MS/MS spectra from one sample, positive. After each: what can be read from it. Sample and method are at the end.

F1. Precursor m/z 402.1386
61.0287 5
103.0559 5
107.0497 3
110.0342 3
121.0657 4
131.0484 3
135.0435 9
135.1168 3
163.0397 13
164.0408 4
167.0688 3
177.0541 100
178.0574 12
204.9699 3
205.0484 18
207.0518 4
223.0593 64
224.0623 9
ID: Ion C17H24NO10+, likely [M+NH4]+ of C17H20O10; structure open. (p = 0.80). Elutes at 149 s.
Fragment ions: m/z 61.0287 C2H5O2+ | m/z 135.0435 C8H7O2+ | m/z 163.0397 C9H7O3+ | m/z 177.0541 C10H9O3+ | m/z 205.0484 C11H9O4+ | m/z 223.0593 C11H11O5+

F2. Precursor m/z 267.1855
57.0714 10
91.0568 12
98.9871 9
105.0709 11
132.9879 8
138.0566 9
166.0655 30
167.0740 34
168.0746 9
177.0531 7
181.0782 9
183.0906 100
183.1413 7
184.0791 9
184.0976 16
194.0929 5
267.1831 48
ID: Ion C18H23N2+, likely [M+H]+ of C18H22N2; structure open. A better scan would help confirm this. (p = 0.88). Elutes at 300 s.
Fragment ions: m/z 166.0655 C12H8N+ | m/z 183.0906 C12H11N2+ (C6H12 lost) | m/z 184.0976 C12H12N2+• | m/z 267.1831 precursor

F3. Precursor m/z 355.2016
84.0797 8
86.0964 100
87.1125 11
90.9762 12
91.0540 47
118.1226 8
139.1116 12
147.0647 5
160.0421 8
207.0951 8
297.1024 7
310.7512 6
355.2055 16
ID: Ion formula C21H27N2O3+; adduct and structure open. A better scan would help confirm this. (p = 0.91). Elutes at 424 s.
Fragment ions: m/z 84.0797 C5H10N+ | m/z 86.0964 C5H12N+ | m/z 91.0540 C7H7+ | m/z 118.1226 C6H16NO+ | m/z 139.1116 C9H15O+

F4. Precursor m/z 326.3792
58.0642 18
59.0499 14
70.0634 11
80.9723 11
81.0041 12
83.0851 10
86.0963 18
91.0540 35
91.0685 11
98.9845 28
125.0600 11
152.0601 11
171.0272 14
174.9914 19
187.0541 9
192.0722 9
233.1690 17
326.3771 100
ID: Ion formula C22H48N+; adduct and structure open. A better scan would help confirm this. Elutes at 399 s.

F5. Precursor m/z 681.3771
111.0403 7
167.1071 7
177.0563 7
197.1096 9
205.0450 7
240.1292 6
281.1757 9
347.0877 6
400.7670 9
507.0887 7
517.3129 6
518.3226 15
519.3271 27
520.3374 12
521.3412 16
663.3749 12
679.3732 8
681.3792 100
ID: Tentative composition C34H58NaO12+. A better scan would help confirm this. (p = 0.75). Elutes at 158 s.
Fragment ions: m/z 111.0403 C4H8NaO2+ | m/z 167.1071 C10H15O2+ | m/z 281.1757 C16H25O4+ | m/z 517.3129 C28H46NaO7+ | m/z 518.3226 C28H47NaO7+• | m/z 519.3271 C28H48NaO7+ | m/z 521.3412 C28H50NaO7+ | m/z 681.3792 precursor

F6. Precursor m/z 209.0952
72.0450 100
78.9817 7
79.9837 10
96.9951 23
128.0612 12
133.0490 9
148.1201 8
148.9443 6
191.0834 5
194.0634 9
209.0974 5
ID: Tentative composition C7H17N2O3S+. (p = 0.69). Elutes at 433 s.
Fragment ions: m/z 72.0450 C3H6NO+ | m/z 96.9951 CH5O3S+ | m/z 191.0834 C7H15N2O2S+ (H2O lost) | m/z 209.0974 precursor

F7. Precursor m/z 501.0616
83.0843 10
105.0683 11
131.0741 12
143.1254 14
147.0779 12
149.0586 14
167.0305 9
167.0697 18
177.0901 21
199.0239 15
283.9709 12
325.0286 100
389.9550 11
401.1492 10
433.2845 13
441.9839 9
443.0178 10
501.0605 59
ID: Tentative composition C21H18NaO13+. (p = 0.68). Elutes at 154 s.
Fragment ions: m/z 83.0843 C6H11+ | m/z 149.0586 C9H9O2+ | m/z 167.0305 C6H8NaO4+ | m/z 167.0697 C9H11O3+ | m/z 177.0901 C11H13O2+ | m/z 199.0239 C8H7O6+ | m/z 325.0286 C15H10NaO7+ | m/z 443.0178 C18H12NaO12+ (C3H6O lost) | m/z 501.0605 precursor

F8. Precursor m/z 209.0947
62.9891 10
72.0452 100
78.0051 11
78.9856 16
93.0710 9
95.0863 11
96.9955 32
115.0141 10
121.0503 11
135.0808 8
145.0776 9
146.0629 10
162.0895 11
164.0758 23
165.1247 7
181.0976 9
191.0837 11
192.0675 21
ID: Tentative composition C7H17N2O3S+. (p = 0.72). Elutes at 542 s.
Fragment ions: m/z 62.9891 CH3OS+ | m/z 72.0452 C3H6NO+ | m/z 78.9856 CH3O2S+ | m/z 95.0863 C7H11+ | m/z 96.9955 CH5O3S+ | m/z 146.0629 C6H12NOS+ (CH5NO2 lost) | m/z 191.0837 C7H15N2O2S+ (H2O lost) | m/z 192.0675 C7H14NO3S+ (NH3 lost)

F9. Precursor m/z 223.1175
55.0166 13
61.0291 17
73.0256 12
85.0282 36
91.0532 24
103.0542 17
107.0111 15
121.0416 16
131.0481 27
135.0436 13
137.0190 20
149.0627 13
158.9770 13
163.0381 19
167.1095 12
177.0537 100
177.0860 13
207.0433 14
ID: Ion formula C9H19O6+; adduct and structure open. This ion alone may not settle the call. Some main peaks are unassigned, so the spectrum may be mixed. Elutes at 149 s.

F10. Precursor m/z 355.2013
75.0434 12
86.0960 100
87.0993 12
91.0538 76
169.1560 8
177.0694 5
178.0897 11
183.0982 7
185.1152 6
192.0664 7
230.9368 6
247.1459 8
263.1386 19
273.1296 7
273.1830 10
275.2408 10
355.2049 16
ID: Tentative composition C21H27N2O3+. A better scan would help confirm this. (p = 0.79). Elutes at 372 s.
Fragment ions: m/z 75.0434 C3H7O2+ | m/z 86.0960 C5H12N+ | m/z 91.0538 C7H7+ | m/z 177.0694 C14H9+ | m/z 192.0664 C10H10NO3+ | m/z 247.1459 C19H19+ | m/z 263.1386 C14H19N2O3+ (C7H8 lost) | m/z 273.1830 C18H25O2+ (C3H2N2O lost) | m/z 355.2049 precursor

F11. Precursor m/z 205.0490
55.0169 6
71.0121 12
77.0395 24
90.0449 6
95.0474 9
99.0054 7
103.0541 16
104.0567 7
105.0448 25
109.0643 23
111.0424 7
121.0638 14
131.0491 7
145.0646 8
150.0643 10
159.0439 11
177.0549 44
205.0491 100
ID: Ion formula C11H9O4+; adduct and structure open. Elutes at 153 s.

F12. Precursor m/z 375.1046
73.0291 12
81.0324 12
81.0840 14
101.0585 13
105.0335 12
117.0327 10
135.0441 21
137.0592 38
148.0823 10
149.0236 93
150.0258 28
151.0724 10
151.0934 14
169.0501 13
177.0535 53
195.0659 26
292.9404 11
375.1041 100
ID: Tentative composition C17H20NaO8+. A better scan would help confirm this. (p = 0.77). Elutes at 152 s.
Fragment ions: m/z 73.0291 C3H5O2+ | m/z 81.0324 C5H5O+ | m/z 101.0585 C5H9O2+ | m/z 105.0335 C7H5O+ | m/z 117.0327 C8H5O+ | m/z 135.0441 C8H7O2+ | m/z 137.0592 C8H9O2+ | m/z 149.0236 C8H5O3+ | m/z 151.0724 C7H12NaO2+ | m/z 169.0501 C8H9O4+ | m/z 177.0535 C10H9O3+ | m/z 195.0659 C10H11O4+ | m/z 375.1041 precursor

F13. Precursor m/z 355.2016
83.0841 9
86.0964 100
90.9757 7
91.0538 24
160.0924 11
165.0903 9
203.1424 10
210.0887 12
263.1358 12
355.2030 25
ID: By mass alone: 91.0538 C7H7+, 86.0964 C5H12N+, 83.0841 C6H11+. Often a marker: 91.0538 (benzyl or tropylium), 86.0964 (leucine or isoleucine immonium); isomers are possible. Elutes at 248 s.

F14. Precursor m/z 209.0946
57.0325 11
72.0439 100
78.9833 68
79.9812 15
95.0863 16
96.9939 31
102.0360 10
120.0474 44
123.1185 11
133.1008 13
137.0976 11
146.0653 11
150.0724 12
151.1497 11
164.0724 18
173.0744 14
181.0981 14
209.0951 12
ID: Ion C7H17N2O3S+, likely [M+H]+ of C7H16N2O3S; structure open. (p = 0.83). Elutes at 159 s.
Fragment ions: m/z 57.0325 C3H5O+ | m/z 72.0439 C3H6NO+ | m/z 95.0863 C7H11+ | m/z 102.0360 C4H8NS+ | m/z 120.0474 C4H10NOS+ (C3H7NO2 lost) | m/z 164.0724 C6H14NO2S+ (CH3NO lost) | m/z 173.0744 C7H13N2OS+ (2 H2O lost) | m/z 209.0951 precursor

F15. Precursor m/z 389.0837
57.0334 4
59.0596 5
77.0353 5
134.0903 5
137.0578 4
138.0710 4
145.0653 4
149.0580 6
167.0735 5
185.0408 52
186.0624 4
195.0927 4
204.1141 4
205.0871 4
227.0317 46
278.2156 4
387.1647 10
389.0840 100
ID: Ion C17H18NaO9+, likely [M+Na]+ of C17H18O9; structure open. (p = 0.78). Elutes at 154 s.
Fragment ions: m/z 57.0334 C3H5O+ | m/z 137.0578 C6H10NaO2+ | m/z 145.0653 C10H9O+ | m/z 149.0580 C7H10NaO2+ | m/z 185.0408 C6H10NaO5+ | m/z 227.0317 C11H8NaO4+ | m/z 389.0840 precursor

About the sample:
Species: Nepenthes x ventrata
Mass spectrometer: Bruker Daltonics maXis series
Sample: material: leaf blade; treatment: untreated (no prey); extract: non-polar (MTBE); time: 0 h; method: diluted 1:10 injection, positive mode
Dataset: MetaboLights MTBLS1783 - GNPS Metabolomics Analysis Reveals Tissue-Specific Metabolite Compositions in Leaf Blade and Traps of Carnivorous Nepenthes Plants.
